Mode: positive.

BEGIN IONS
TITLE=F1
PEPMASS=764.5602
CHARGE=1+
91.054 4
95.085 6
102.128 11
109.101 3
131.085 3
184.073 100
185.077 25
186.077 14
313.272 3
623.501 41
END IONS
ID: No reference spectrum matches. No formula scored well. Low-mass fragments fit 102.128 C6H16N+, 95.085 C7H11+. Retention 4498 s.

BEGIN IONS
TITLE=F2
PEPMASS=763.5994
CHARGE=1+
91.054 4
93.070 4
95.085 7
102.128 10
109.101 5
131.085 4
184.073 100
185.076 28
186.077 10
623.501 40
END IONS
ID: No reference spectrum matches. No formula scored well. Low-mass fragments fit 102.128 C6H16N+, 95.085 C7H11+. Retention 4564 s.

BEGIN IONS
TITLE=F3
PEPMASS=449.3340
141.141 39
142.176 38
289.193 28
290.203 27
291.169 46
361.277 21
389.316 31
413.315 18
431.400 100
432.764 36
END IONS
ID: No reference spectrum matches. No formula scored well. Precursor loses 2 H2O to 413.315. Retention 4618 s.

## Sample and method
Species: Mus musculus
Acquired on: LTQ Orbitrap Velos
Time: 2 days
Material: brain cortex
Extract: MPLEx chloroform/methanol, lipid phase
Strain: C57BL/6J
Method: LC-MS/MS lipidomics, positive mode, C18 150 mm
Treatment: wild-type West Nile virus
Dataset: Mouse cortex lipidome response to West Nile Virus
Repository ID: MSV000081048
